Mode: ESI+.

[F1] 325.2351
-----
55.055, 12 <C4H7+>
57.071, 9 <C4H9+>
67.055, 13 <C5H7+>
69.070, 14 <C5H9+>
71.086, 4 <C5H11+>
79.055, 11 <C6H7+>
81.070, 29 <C6H9+>
83.086, 12 <C6H11+>
85.065, 7 <C5H9O+>
91.054, 11 <C7H7+>
93.070, 18 <C7H9+>
95.086, 23 <C7H11+>
99.080, 6 <C6H11O+>
105.070, 8 <C8H9+>
107.086, 15 <C8H11+>
109.065, 8 <C7H9O+>
109.101, 13 <C8H13+>
111.081, 11 <C7H11O+>
119.086, 12 <C9H11+>
121.101, 15 <C9H13+>
123.117, 9 <C9H15+>
125.096, 7 <C8H13O+>
131.086, 9 <C10H11+ (C7H23NaO4 lost)>
133.102, 11 <C10H13+ (C7H21NaO4 lost)>
135.117, 5 <C10H15+ (C7H19NaO4 lost)>
137.096, 8 <C9H13O+ (C8H21NaO3 lost)>
145.101, 10 <C11H13+ (C6H21NaO4 lost)>
149.097, 8 <C10H13O+ (C7H21NaO3 lost)>
159.117, 7 <C12H15+ (C5H19NaO4 lost)>
161.133, 4 <C12H17+ (C5H17NaO4 lost)>
163.112, 4 <C11H15O+ (C6H19NaO3 lost)>
173.133, 8 <C13H17+ (C4H17NaO4 lost)>
275.201, 11
289.216, 5
293.210, 7 <C16H30NaO3+ (CH4O lost)>
325.235, 100 <C17H34NaO4+ precursor>
-----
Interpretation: Ion C17H34NaO4+, likely [M+Na]+ of C17H34O4; structure open. This ion alone may not settle the call. Observed at 224 s.

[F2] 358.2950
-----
67.055, 4 <C5H7+>
69.070, 4 <C5H9+>
79.055, 4 <C6H7+>
81.070, 12 <C6H9+>
91.055, 3
93.070, 6 <C7H9+>
95.086, 20 <C7H11+>
97.065, 27 <C6H9O+>
105.070, 5 <C8H9+>
107.086, 7 <C8H11+>
109.065, 4
109.101, 6 <C8H13+>
113.096, 54 <C7H13O+>
119.086, 4 <C9H11+>
121.101, 5 <C9H13+>
123.081, 4
125.096, 5 <C8H13O+>
133.101, 5 <C10H13+>
135.081, 3
135.117, 3
137.096, 6 <C9H13O+>
145.102, 4
155.107, 100 <C9H15O2+>
157.102, 3
161.097, 5 <C11H13O+ (C9H27NO3 lost)>
193.123, 3
291.197, 3
-----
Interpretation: Tentative composition C20H40NO4+. Observed at 234 s.

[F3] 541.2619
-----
81.070, 4 <C6H9+>
86.097, 2
95.085, 2 <C7H11+>
100.112, 2
101.071, 4
119.086, 3 <C9H11+>
123.042, 2 <C5H8NaO2+>
123.080, 2
125.096, 2
133.102, 3 <C10H13+>
141.016, 2 <C4H6NaO4+>
141.052, 3 <C5H10NaO3+>
157.100, 2
173.030, 2
196.108, 2
223.094, 47 <C10H16NaO4+>
241.105, 31 <C10H18NaO5+>
313.055, 2
323.146, 57 <C15H24NaO6+>
324.151, 4
341.157, 41 <C15H26NaO7+>
363.285, 2
423.200, 22
441.210, 18
541.261, 100 <C25H42NaO11+ precursor>
-----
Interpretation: Ion C25H42NaO11+, likely [M+Na]+ of C25H42O11; structure open. Likely class: Carboxylic acids and derivatives. Observed at 236 s.

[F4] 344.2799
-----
67.055, 68 <C5H7+>
69.070, 49 <C5H9+>
79.054, 32 <C6H7+>
81.070, 100 <C6H9+>
83.086, 58 <C6H11+>
91.054, 24 <C7H7+>
93.070, 57 <C7H9+>
95.086, 91 <C7H11+>
97.065, 36 <C6H9O+>
97.101, 38 <C7H13+>
99.080, 30 <C6H11O+>
105.070, 34 <C8H9+>
107.086, 58 <C8H11+>
109.065, 24 <C7H9O+>
109.101, 78 <C8H13+>
119.085, 38 <C9H11+>
121.101, 88 <C9H13+>
123.117, 38 <C9H15+>
131.086, 34 <C10H11+>
133.101, 46 <C10H13+>
135.117, 51 <C10H15+>
137.060, 80 <C8H9O2+>
139.112, 23 <C9H15O+>
145.102, 30 <C11H13+ (C8H25NO4 lost)>
147.117, 44 <C11H15+ (C8H23NO4 lost)>
149.096, 26 <C10H13O+ (C9H25NO3 lost)>
161.133, 24 <C12H17+ (C7H21NO4 lost)>
165.128, 23 <C11H17O+ (C8H21NO3 lost)>
203.180, 27
205.195, 23
231.175, 23 <C16H23O+ (C3H15NO3 lost)>
249.185, 51 <C16H25O2+ (C3H13NO2 lost)>
277.180, 95
277.216, 41 <C18H29O2+ (CH9NO2 lost)>
291.231, 25 <C19H31O2+ (2 H2O + NH3 lost)>
295.190, 35
-----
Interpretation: Ion C19H38NO4+, likely [M+NH4]+ of C19H34O4; structure open. Observed at 241 s.

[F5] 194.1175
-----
58.066, 17 <C3H8N+ (C8H8O2 lost)>
89.060, 2
107.049, 2 <C7H7O+ (C4H9NO lost)>
135.044, 56 <C8H7O2+ (C3H9N lost)>
136.047, 2
194.118, 100 <C11H16NO2+ precursor>
-----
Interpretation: Ion C11H16NO2+, likely [M]+ of C11H16NO2; structure open. Observed at 249 s.
Structure candidates for C11H16NO2 [M]+, most likely first: (4-carboxyphenyl)methyl-trimethylazanium, C[N+](C)(C)Cc1ccc(C(=O)O)cc1: 0.57; (3-carboxyphenyl)methyl-trimethylazanium, C[N+](C)(C)Cc1cccc(C(=O)O)c1: 0.06; not listed: 0.37

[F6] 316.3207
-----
55.055, 2 <C4H7+>
57.070, 10 <C4H9+>
67.055, 4 <C5H7+>
69.070, 5 <C5H9+>
70.066, 4 <C4H8N+>
71.086, 6 <C5H11+>
76.040, 4 <C2H6NO2+>
79.054, 2 <C6H7+>
81.070, 8 <C6H9+>
83.086, 3 <C6H11+>
85.065, 2 <C5H9O+>
85.101, 3 <C6H13+>
88.076, 11 <C4H10NO+>
91.054, 2
93.070, 4 <C7H9+>
95.086, 7 <C7H11+>
97.101, 2 <C7H13+>
99.080, 2 <C6H11O+>
102.091, 2 <C5H12NO+>
106.086, 18 <C4H12NO2+>
107.085, 2 <C8H11+>
109.101, 4 <C8H13+>
119.086, 3
121.101, 4 <C9H13+ (C10H29NO2 lost)>
123.117, 2 <C9H15+ (C10H27NO2 lost)>
131.086, 2
133.102, 2
135.117, 2 <C10H15+ (C9H27NO2 lost)>
141.128, 2 <C9H17O+ (C10H25NO lost)>
145.101, 2
147.117, 3
151.112, 2
225.222, 3
285.187, 2
298.310, 5 <C19H40NO+ (H2O lost)>
316.321, 100 <C19H42NO2+ precursor>
-----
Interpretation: Tentative composition C19H42NO2+. Observed at 250 s.
Structure candidates, most likely first: FA 19:0, CCCCCCCCCCCCCCCCCCC(=O)O as [M+NH4]+: 0.17; Methyl stearate, CCCCCCCCCCCCCCCCCC(=O)OC as [M+NH4]+: 0.09; 2-[2-hydroxyethyl(pentadecyl)amino]ethanol, CCCCCCCCCCCCCCCN(CCO)CCO as [M+H]+: 0.04; not listed: 0.70

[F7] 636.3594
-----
55.055, 7 <C4H7+>
83.049, 100 <C5H7O+>
101.060, 41 <C5H9O2+>
183.102, 26 <C10H15O3+>
201.112, 10 <C10H17O4+>
301.164, 5 <C15H25O6+>
-----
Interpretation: Ion C30H54NO13+, likely [M+NH4]+ of C30H50O13; structure open. Observed at 256 s.

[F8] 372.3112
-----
57.070, 26 <C4H9+>
60.045, 12
67.055, 40 <C5H7+>
69.070, 37 <C5H9+>
81.070, 74 <C6H9+>
83.086, 36 <C6H11+>
91.054, 15 <C7H7+>
93.070, 54 <C7H9+>
95.086, 100 <C7H11+>
97.065, 17 <C6H9O+>
97.101, 15 <C7H13+>
99.081, 25 <C6H11O+>
105.070, 27 <C8H9+>
107.086, 36 <C8H11+>
109.101, 79 <C8H13+>
119.086, 37 <C9H11+>
121.101, 43 <C9H13+>
123.117, 39 <C9H15+>
125.096, 14 <C8H13O+>
131.086, 13 <C10H11+>
133.101, 31 <C10H13+>
135.117, 34 <C10H15+>
145.102, 13 <C11H13+>
147.116, 24 <C11H15+>
151.112, 13 <C10H15O+>
159.117, 14 <C12H15+>
161.133, 14 <C12H17+>
171.138, 32 <C10H19O2+>
277.216, 35 <C18H29O2+ (C3H13NO2 lost)>
287.200, 16
305.211, 41
309.191, 14
309.243, 36 <C19H33O3+ (C2H9NO lost)>
313.175, 35
327.206, 13
372.309, 77 <C21H42NO4+ precursor>
-----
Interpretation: Ion C21H42NO4+, likely [M+NH4]+ of C21H38O4; structure open. Observed at 258 s.

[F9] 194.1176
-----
58.066, 19 <C3H8N+ (C8H8O2 lost)>
89.060, 2
107.049, 3 <C7H7O+ (C4H9NO lost)>
135.044, 57 <C8H7O2+ (C3H9N lost)>
194.118, 100 <C11H16NO2+ precursor>
-----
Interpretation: Ion C11H16NO2+, likely [M]+ of C11H16NO2; structure open. Observed at 260 s.
Structure candidates for C11H16NO2 [M]+, most likely first: (4-carboxyphenyl)methyl-trimethylazanium, C[N+](C)(C)Cc1ccc(C(=O)O)cc1: 0.57; (3-carboxyphenyl)methyl-trimethylazanium, C[N+](C)(C)Cc1cccc(C(=O)O)c1: 0.06; not listed: 0.37

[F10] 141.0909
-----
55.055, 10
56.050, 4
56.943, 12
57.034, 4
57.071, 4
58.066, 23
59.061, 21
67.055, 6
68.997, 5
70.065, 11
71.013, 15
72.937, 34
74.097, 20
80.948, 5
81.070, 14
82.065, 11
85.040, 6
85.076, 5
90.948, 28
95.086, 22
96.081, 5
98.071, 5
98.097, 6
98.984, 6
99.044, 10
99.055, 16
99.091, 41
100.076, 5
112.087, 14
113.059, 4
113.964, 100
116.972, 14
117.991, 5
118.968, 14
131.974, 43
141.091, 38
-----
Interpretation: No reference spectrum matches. No formula scored well. Neutral losses: C3H6 to 99.044, CH2O2 to 95.086, C2H4O2 to 81.070. Low-mass fragments fit 99.091 C5H11N2+, 99.055 C4H7N2O+, 96.081 C6H10N+, 95.086 C7H11+, 85.076 C4H9N2+, 85.040 C3H5N2O+, 82.065 C5H8N+, 81.070 C6H9+, 71.013 C3H3O2+, 70.065 C4H8N+, 67.055 C5H7+, 55.055 C4H7+. Observed at 263 s.

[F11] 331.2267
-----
55.055, 23 <C4H7+>
57.070, 51 <C4H9+>
67.055, 52 <C5H7+>
69.070, 44 <C5H9+>
71.086, 22 <C5H11+>
76.040, 100
79.054, 33 <C6H7+>
81.070, 78 <C6H9+>
83.086, 40 <C6H11+>
91.054, 45 <C7H7+>
93.070, 37 <C7H9+>
95.086, 78 <C7H11+>
97.065, 23 <C6H9O+>
97.101, 28 <C7H13+>
105.070, 28 <C8H9+>
106.050, 24
107.086, 42 <C8H11+>
109.101, 48 <C8H13+>
117.070, 25 <C9H9+>
119.086, 37 <C9H11+>
121.101, 43 <C9H13+>
123.081, 21 <C8H11O+>
123.117, 23 <C9H15+>
127.112, 24 <C8H15O+>
129.070, 21 <C10H9+>
131.086, 36 <C10H11+>
133.101, 34 <C10H13+ (C9H19NaO3 lost)>
135.117, 18 <C10H15+ (C9H17NaO3 lost)>
145.102, 25 <C11H13+ (C8H19NaO3 lost)>
147.117, 21 <C11H15+ (C8H17NaO3 lost)>
149.096, 25 <C10H13O+ (C9H19NaO2 lost)>
157.102, 18 <C12H13+ (C7H19NaO3 lost)>
169.102, 19 <C13H13+ (C6H19NaO3 lost)>
281.190, 21
314.213, 22
331.226, 48 <C19H32NaO3+ precursor>
-----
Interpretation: Tentative composition C19H32NaO3+. Observed at 269 s.

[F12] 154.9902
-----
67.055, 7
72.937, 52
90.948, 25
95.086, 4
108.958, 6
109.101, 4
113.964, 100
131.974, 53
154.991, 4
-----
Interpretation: Reads as inorganic or metal-containing ion. Observed at 275 s.

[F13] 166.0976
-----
59.061, 4
83.061, 9 <C4H7N2+ (C4H5NO lost)>
84.045, 5 <C4H6NO+ (C4H6N2 lost)>
84.960, 56
102.970, 13
107.060, 7 <C6H7N2+ (C2H5NO lost)>
120.981, 6
124.087, 100 <C6H10N3+ (C2H2O lost)>
125.071, 8 <C6H9N2O+ (C2H3N lost)>
125.082, 12
142.967, 6
143.997, 3
148.087, 13 <C8H10N3+ (H2O lost)>
149.071, 5 <C8H9N2O+ (NH3 lost)>
166.098, 41 <C8H12N3O+ precursor>
-----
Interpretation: Tentative composition C8H12N3O+. Observed at 277 s.
Structure candidates for C8H11N3O [M+H]+, most likely first: N-(4,6-dimethylpyrimidin-2-yl)acetamide, CC(=O)Nc1nc(C)cc(C)n1: 0.04; 1-(4,6-dimethyl-1,3,5-triazin-2-yl)propan-2-one, CC(=O)Cc1nc(C)nc(C)n1: 0.03; N-(2,6-dimethylpyrimidin-4-yl)acetamide, CC(=O)Nc1cc(C)nc(C)n1 (in silico): 0.03; not listed: 0.90

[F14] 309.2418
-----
55.055, 35 <C4H7+>
57.071, 36 <C4H9+>
67.055, 56 <C5H7+>
69.070, 35 <C5H9+>
71.086, 37 <C5H11+>
79.055, 26 <C6H7+>
81.070, 85 <C6H9+>
83.086, 41 <C6H11+>
85.065, 23 <C5H9O+>
93.070, 58 <C7H9+>
95.086, 100 <C7H11+>
97.065, 21 <C6H9O+>
97.101, 42 <C7H13+>
99.081, 28 <C6H11O+>
105.070, 31 <C8H9+>
107.086, 47 <C8H11+>
109.101, 65 <C8H13+>
111.081, 25 <C7H11O+ (C12H22O2 lost)>
119.086, 28 <C9H11+ (C10H22O3 lost)>
121.102, 35 <C9H13+ (C10H20O3 lost)>
123.081, 26 <C8H11O+ (C11H22O2 lost)>
123.117, 31 <C9H15+ (C10H18O3 lost)>
125.097, 23 <C8H13O+ (C11H20O2 lost)>
133.101, 35 <C10H13+ (C9H20O3 lost)>
135.081, 22 <C9H11O+ (C10H22O2 lost)>
135.117, 50 <C10H15+ (C9H18O3 lost)>
147.117, 26 <C11H15+ (C8H18O3 lost)>
149.133, 22 <C11H17+ (C8H16O3 lost)>
151.113, 26 <C10H15O+ (C9H18O2 lost)>
161.133, 21 <C12H17+ (C7H16O3 lost)>
175.149, 22 <C13H19+ (C6H14O3 lost)>
193.123, 21 <C12H17O2+ (C7H16O lost)>
221.154, 52 <C14H21O2+ (C5H12O lost)>
259.207, 29 <C18H27O+ (CH6O2 lost)>
277.217, 100 <C18H29O2+ (CH4O lost)>
291.233, 30 <C19H31O2+ (H2O lost)>
-----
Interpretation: A weak lead: FA 18:3;O methyl ester, C19H32O3, [M+H]+. Observed at 278 s.

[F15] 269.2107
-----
55.018, 36 <C3H3O+>
55.055, 27 <C4H7+>
57.070, 39 <C4H9+>
67.055, 37 <C5H7+>
69.070, 45 <C5H9+>
71.086, 62 <C5H11+ (C11H18O3 lost)>
79.054, 14 <C6H7+ (C10H22O3 lost)>
81.070, 57 <C6H9+ (C10H20O3 lost)>
83.049, 14 <C5H7O+ (C11H22O2 lost)>
83.086, 43 <C6H11+ (C10H18O3 lost)>
85.065, 18 <C5H9O+ (C11H20O2 lost)>
85.101, 15 <C6H13+ (C10H16O3 lost)>
93.070, 38 <C7H9+ (C9H20O3 lost)>
95.086, 80 <C7H11+ (C9H18O3 lost)>
97.065, 19 <C6H9O+ (C10H20O2 lost)>
97.101, 26 <C7H13+ (C9H16O3 lost)>
99.080, 52 <C6H11O+ (C10H18O2 lost)>
107.086, 32 <C8H11+ (C8H18O3 lost)>
109.101, 63 <C8H13+ (C8H16O3 lost)>
111.081, 100 <C7H11O+ (C9H18O2 lost)>
113.096, 13 <C7H13O+ (C9H16O2 lost)>
121.101, 57 <C9H13+ (C7H16O3 lost)>
123.117, 21 <C9H15+ (C7H14O3 lost)>
127.075, 20 <C7H11O2+ (C9H18O lost)>
127.112, 42 <C8H15O+ (C8H14O2 lost)>
135.117, 40 <C10H15+ (C6H14O3 lost)>
139.112, 33 <C9H15O+ (C7H14O2 lost)>
141.091, 85 <C8H13O2+ (C8H16O lost)>
149.132, 17 <C11H17+ (C5H12O3 lost)>
177.164, 13 <C13H21+ (C3H8O3 lost)>
191.180, 37 <C14H23+ (C2H6O3 lost)>
201.164, 16 <C15H21+ (CH8O3 lost)>
209.190, 27 <C14H25O+ (C2H4O2 lost)>
219.175, 28 <C15H23O+ (CH6O2 lost)>
228.232, 45
237.185, 85 <C15H25O2+ (CH4O lost)>
-----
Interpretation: A weak lead: FA 15:2;O methyl ester, C16H28O3, [M+H]+. Observed at 280 s.

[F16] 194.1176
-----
58.066, 15 <C3H8N+ (C8H8O2 lost)>
107.049, 2 <C7H7O+ (C4H9NO lost)>
135.044, 52 <C8H7O2+ (C3H9N lost)>
136.047, 2
194.118, 100 <C11H16NO2+ precursor>
-----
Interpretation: Ion C11H16NO2+, likely [M]+ of C11H16NO2; structure open. Observed at 282 s.
Structure candidates for C11H16NO2 [M]+, most likely first: (4-carboxyphenyl)methyl-trimethylazanium, C[N+](C)(C)Cc1ccc(C(=O)O)cc1: 0.57; (3-carboxyphenyl)methyl-trimethylazanium, C[N+](C)(C)Cc1cccc(C(=O)O)c1: 0.06; not listed: 0.37

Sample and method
Source given for the study: environmental samples
Mass spectrometer: Q Exactive
Preparation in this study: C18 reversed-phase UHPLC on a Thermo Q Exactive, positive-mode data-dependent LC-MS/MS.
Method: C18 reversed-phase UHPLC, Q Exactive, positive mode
Study: EMP 500 Metabolomics
Tags: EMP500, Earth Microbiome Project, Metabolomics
